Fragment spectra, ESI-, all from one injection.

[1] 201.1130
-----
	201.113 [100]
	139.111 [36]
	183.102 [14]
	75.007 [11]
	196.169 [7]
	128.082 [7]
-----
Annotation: Ion formula probably C10H17O4-. Retention time: 21.8 min. CE 25.

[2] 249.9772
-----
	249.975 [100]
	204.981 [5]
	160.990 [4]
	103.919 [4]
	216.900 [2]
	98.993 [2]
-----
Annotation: Likely inorganic or metal-containing ion. Confidence 0.65. Retention time: 21.8 min. CE 25.

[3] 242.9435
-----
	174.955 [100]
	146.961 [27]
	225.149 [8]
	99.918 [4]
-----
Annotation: Likely inorganic or metal-containing ion. A better scan would help confirm this. Confidence 0.78. Retention time: 21.8 min. CE 25.

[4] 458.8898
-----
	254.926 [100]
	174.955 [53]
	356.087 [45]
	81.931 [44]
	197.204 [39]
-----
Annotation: Likely inorganic or metal-containing ion. Confidence 0.65. Retention time: 21.7 min. CE 25.

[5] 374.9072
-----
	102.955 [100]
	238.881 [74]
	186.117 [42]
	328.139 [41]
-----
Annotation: Ion formula probably C12H5Cl2N2O4S2-. A better scan would help confirm this. Retention time: 21.8 min. CE 25.

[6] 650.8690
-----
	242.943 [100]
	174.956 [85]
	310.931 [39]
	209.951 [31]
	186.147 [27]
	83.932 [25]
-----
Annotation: Likely inorganic or metal-containing ion. A better scan would help confirm this. Confidence 0.78. Retention time: 21.8 min. CE 25.

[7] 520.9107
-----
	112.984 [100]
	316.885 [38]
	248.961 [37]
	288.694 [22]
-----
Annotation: Likely inorganic or metal-containing ion. Confidence 0.65. Retention time: 21.7 min. CE 25.

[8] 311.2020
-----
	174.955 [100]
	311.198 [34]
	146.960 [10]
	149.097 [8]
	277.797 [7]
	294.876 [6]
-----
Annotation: Ion formula probably C21H27O2-. Some main peaks are unassigned, so the spectrum may be mixed. The spectrum may be mixed. Retention time: 21.7 min. CE 25.

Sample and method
Sample origin: Homo sapiens
MS platform: Thermo Q Exactive Orbitrap
This injection: a blank or control run
Sample: extract: methanol-chloroform lipid extraction; strain: RCC4; medium: DMEM with 10% fetal bovine serum; material: renal cancer cells; method: negative ion mode; genotype: control shRNA (shNC)
Data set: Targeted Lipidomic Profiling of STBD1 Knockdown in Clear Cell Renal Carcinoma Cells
